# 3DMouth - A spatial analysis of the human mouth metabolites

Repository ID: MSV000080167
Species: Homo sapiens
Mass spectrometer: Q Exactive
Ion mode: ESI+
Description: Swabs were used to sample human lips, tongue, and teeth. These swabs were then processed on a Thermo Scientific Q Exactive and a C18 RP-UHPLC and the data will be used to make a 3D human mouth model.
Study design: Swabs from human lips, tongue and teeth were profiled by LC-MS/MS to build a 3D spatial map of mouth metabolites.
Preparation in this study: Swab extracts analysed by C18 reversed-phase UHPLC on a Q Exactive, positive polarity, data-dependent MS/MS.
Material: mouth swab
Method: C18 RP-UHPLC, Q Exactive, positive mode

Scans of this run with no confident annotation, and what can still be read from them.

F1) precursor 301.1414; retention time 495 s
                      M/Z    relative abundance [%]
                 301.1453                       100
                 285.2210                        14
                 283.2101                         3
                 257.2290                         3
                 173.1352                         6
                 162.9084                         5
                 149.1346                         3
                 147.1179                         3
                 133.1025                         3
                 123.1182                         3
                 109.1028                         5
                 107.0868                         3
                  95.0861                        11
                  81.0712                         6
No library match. No formula scored well. Low-mass fragments fit 147.1179 C11H15+, 95.0861 C7H11+.

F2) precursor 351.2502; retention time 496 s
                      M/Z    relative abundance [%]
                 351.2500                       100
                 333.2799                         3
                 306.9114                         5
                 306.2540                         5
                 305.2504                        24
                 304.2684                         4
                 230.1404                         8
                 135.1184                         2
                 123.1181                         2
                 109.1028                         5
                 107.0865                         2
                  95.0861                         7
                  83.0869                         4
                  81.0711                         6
The ion is C19H36NaO4+. Another ion of the same compound would help confirm this.

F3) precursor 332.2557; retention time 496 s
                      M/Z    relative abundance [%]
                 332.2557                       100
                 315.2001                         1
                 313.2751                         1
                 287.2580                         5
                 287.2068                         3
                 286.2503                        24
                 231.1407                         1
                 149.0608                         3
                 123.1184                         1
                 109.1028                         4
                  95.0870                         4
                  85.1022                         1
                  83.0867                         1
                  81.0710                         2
The ion is C19H35NNaO2+. Another ion of the same compound would help confirm this.

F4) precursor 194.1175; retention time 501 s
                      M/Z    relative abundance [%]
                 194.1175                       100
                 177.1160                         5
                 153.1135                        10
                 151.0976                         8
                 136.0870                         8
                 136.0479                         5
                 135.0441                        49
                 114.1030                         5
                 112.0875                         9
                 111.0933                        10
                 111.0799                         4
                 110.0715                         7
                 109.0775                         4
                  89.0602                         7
C11H16NO2+; most likely C11H15NO2 as [M+H]+. No structure assigned. A better scan would help confirm this.
Peak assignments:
111.0799: C7H11O+ loss of C4H5NO
135.0441: C8H7O2+ loss of C3H9N
177.1160: C11H15NO+•
194.1175: C11H16NO2+ precursor

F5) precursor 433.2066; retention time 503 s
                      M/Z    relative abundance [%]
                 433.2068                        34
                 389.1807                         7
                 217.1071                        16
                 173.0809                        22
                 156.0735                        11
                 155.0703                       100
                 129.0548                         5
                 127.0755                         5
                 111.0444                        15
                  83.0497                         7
[M+H]+ of C20H32O10; best candidate, uncertain: 1,4,7,14,17,20-hexaoxacyclohexacosane-8,13,21,26-tetrone, O=C1CCCCC(=O)OCCOCCOC(=O)CCCCC(=O)OCCOCCO1. Likely class: Carboxylic acids and derivatives.
Peak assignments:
83.0497: C5H7O+
111.0444: C6H7O2+
127.0755: C7H11O2+
129.0548: C6H9O3+
155.0703: C8H11O3+
173.0809: C8H13O4+
217.1071: C10H17O5+
389.1807: C18H29O9+ loss of C2H4O
433.2068: C20H33O10+ precursor
Structure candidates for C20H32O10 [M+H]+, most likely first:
1,4,7,14,17,20-hexaoxacyclohexacosane-8,13,21,26-tetrone, O=C1CCCCC(=O)OCCOCCOC(=O)CCCCC(=O)OCCOCCO1 67%
something else 33%

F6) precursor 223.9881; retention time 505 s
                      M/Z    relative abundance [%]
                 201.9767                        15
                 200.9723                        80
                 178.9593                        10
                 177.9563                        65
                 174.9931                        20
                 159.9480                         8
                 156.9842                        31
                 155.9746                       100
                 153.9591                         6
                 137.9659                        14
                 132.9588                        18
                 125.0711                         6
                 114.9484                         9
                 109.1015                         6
Likely inorganic or metal-containing ion.

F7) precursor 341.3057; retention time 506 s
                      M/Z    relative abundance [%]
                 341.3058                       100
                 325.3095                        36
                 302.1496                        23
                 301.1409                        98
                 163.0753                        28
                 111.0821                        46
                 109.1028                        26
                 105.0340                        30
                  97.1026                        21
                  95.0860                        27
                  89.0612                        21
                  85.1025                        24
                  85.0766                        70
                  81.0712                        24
Ion formula probably C21H41O3+. A better scan would help confirm this.

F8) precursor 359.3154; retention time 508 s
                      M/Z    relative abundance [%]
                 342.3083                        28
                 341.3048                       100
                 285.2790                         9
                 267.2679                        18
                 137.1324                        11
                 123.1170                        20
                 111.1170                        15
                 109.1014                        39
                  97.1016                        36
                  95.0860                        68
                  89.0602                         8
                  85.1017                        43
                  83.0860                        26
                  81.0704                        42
Probably MG 18:0, C21H42O4, as [M+H]+.
Peak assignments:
81.0704: C6H9+
83.0860: C6H11+
85.1017: C6H13+
95.0860: C7H11+
97.1016: C7H13+
109.1014: C8H13+
111.1170: C8H15+
123.1170: C9H15+
137.1324: C10H17+
285.2790: C18H37O2+ loss of C3H6O2

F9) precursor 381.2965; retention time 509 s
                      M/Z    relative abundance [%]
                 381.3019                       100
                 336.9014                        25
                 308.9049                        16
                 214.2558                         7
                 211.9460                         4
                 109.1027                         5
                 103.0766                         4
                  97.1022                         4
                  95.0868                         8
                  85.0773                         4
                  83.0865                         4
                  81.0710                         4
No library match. No formula scored well. Low-mass fragments fit 97.1022 C7H13+, 83.0865 C6H11+.

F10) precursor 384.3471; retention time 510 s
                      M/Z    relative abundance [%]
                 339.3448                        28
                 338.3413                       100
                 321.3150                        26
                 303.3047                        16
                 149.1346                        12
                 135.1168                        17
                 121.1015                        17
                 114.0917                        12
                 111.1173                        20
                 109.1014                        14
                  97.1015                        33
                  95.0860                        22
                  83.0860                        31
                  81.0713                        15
C23H46NO3+; most likely C23H45NO3 as [M+H]+. No structure assigned.

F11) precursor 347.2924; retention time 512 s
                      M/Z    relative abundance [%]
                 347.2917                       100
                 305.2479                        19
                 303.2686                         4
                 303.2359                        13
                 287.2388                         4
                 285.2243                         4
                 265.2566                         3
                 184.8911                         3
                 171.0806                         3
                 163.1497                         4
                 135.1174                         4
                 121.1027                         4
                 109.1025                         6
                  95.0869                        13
The ion is C21H40NaO2+. Another ion of the same compound would help confirm this.

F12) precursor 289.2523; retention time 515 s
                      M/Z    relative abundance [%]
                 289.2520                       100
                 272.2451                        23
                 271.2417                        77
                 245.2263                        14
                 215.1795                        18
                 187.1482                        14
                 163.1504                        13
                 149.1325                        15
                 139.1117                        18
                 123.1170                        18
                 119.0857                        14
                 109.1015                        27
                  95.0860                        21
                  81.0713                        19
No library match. No formula scored well. Low-mass fragments fit 149.1325 C11H17+, 123.1170 C9H15+, 119.0857 C9H11+, 109.1015 C8H13+, 95.0860 C7H11+.

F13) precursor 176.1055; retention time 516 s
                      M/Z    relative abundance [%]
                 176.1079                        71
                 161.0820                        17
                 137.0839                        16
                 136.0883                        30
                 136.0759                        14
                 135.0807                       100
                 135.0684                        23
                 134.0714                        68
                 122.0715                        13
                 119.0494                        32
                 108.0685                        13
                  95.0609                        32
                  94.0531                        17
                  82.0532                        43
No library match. No formula scored well. Low-mass fragments fit 135.0807 C9H11O+, 134.0714 C7H8N3+, 122.0715 C6H8N3+.

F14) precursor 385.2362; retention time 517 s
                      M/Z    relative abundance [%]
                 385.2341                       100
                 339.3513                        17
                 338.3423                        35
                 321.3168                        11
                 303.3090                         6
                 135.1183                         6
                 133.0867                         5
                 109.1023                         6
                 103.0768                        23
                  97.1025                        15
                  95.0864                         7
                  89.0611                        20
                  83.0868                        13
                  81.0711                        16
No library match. No formula scored well. Low-mass fragments fit 133.0867 C6H13O3+, 109.1023 C8H13+, 95.0864 C7H11+. Possible markers: 133.0867 (polyethylene glycol unit).

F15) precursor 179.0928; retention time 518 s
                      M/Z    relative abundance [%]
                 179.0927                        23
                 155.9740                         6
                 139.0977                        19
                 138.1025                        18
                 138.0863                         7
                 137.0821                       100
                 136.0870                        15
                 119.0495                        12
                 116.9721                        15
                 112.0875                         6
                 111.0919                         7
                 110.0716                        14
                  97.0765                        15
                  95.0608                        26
C8H11N4O+; most likely C8H10N4O as [M+H]+. No structure assigned.
Peak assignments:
95.0608: C5H7N2+ loss of C3H4N2O
97.0765: C5H9N2+ loss of C3H2N2O
110.0716: C5H8N3+ loss of C3H3NO
111.0919: C6H11N2+ loss of C2N2O
112.0875: C5H10N3+ loss of C3HNO
136.0870: C7H10N3+ loss of HNCO
137.0821: C6H9N4+ loss of C2H2O
179.0927: C8H11N4O+ precursor

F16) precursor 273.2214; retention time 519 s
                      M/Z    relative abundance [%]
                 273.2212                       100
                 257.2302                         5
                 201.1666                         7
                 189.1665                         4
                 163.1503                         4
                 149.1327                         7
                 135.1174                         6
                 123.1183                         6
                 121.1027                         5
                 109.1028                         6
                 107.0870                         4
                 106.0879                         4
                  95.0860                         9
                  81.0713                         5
The ion is C19H29O+.

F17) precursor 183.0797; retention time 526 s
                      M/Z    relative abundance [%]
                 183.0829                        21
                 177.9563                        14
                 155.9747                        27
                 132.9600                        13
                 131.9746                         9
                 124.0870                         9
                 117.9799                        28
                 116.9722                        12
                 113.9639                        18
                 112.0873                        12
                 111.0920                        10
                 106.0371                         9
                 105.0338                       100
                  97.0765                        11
Likely Benzophenone, O=C(c1ccccc1)c1ccccc1 (C13H10O, [M+H]+).

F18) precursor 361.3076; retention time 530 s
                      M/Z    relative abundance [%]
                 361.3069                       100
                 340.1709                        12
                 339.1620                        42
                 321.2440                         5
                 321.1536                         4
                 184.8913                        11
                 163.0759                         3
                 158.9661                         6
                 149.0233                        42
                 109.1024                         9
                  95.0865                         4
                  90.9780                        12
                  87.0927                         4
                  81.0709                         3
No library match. No formula scored well. Low-mass fragments fit 95.0865 C7H11+, 87.0927 C4H11N2+, 81.0709 C6H9+.

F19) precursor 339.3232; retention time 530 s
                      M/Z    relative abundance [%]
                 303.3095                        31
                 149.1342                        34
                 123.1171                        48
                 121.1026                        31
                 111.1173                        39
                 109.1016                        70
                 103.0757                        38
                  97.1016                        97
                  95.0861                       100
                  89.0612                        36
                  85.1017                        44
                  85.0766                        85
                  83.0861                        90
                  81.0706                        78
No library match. No formula scored well. Low-mass fragments fit 123.1171 C9H15+, 111.1173 C8H15+, 109.1016 C8H13+, 103.0757 C5H11O2+, 97.1016 C7H13+, 95.0861 C7H11+, 85.1017 C6H13+, 85.0766 C4H9N2+, 83.0861 C6H11+, 81.0706 C6H9+.

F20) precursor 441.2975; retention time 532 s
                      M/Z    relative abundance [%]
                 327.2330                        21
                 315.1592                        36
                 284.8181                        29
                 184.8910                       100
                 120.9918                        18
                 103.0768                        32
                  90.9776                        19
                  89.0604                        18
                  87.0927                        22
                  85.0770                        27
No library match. No formula scored well. Low-mass fragments fit 89.0604 C4H9O2+, 87.0927 C4H11N2+, 85.0770 C4H9N2+. Possible markers: 89.0604 (polyethylene glycol unit).

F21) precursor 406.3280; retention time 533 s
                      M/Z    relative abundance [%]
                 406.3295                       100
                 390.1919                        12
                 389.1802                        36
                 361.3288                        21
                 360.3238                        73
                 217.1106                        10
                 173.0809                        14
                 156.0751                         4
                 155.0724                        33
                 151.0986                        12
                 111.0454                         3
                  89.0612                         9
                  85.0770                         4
The ion is C23H45NNaO3+. Another ion of the same compound would help confirm this.

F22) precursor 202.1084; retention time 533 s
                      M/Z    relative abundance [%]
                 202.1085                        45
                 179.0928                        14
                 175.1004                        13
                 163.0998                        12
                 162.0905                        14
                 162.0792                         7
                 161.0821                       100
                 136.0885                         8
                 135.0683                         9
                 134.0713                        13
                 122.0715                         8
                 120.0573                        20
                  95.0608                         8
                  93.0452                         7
Ion formula probably C10H12N5+. Another ion of the same compound would help confirm this.
Peak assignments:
93.0452: C5H5N2+
95.0608: C5H7N2+
122.0715: C6H8N3+ loss of C4H4N2
134.0713: C7H8N3+ loss of C3H4N2
161.0821: C8H9N4+ loss of C2H3N
162.0905: C8H10N4+•
202.1085: C10H12N5+ precursor

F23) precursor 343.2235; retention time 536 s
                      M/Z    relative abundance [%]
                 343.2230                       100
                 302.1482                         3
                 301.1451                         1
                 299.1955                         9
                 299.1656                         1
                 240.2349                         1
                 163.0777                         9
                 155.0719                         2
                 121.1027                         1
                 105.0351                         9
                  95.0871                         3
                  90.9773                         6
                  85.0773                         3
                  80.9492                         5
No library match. No formula scored well.

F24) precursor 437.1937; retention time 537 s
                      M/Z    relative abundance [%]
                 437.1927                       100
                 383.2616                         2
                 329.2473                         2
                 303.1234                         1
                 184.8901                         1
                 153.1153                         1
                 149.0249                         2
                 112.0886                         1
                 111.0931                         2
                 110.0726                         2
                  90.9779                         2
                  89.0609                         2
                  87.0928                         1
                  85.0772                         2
Ion formula probably C24H30NaO6+. The call may need more than this one scan.

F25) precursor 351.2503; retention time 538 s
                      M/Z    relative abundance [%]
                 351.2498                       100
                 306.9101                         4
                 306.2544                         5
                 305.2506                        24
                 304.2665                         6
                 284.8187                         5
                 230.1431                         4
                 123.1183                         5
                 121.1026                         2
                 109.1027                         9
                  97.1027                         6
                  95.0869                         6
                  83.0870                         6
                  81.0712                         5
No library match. No formula scored well.

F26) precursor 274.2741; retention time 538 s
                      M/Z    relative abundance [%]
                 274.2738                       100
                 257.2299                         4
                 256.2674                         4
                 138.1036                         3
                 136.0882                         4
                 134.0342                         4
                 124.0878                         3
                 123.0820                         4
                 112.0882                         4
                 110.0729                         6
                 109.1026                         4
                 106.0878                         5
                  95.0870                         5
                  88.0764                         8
Ion formula probably C16H36NO2+.

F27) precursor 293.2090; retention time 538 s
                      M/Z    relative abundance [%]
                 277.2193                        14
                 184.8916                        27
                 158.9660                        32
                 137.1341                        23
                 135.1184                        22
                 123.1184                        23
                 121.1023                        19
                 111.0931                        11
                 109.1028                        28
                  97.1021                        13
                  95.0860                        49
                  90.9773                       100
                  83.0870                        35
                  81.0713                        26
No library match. No formula scored well. Low-mass fragments fit 97.1021 C7H13+, 95.0860 C7H11+.

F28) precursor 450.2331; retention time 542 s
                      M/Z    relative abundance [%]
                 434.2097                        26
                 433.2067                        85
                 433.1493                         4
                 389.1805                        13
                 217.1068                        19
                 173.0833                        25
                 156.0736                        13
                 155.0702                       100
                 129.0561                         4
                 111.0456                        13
[2M+NH4]+ of C10H16O5; best candidate, uncertain: Lactone G (AA-DEG), O=C1CCCCC(=O)OCCOCCO1. Another ion of the same compound would help confirm this.
Peak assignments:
129.0561: C6H9O3+
155.0702: C8H11O3+
173.0833: C11H11NO+•
389.1805: C18H29O9+ loss of C2H7NO
433.2067: C20H33O10+ loss of NH3

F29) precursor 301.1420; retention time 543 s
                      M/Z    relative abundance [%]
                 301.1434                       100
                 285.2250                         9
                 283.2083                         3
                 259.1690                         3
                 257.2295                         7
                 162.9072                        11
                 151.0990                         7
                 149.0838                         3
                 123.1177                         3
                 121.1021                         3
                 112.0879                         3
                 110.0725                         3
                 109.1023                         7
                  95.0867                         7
Ion formula probably C16H22NaO4+. A better scan would help confirm this.
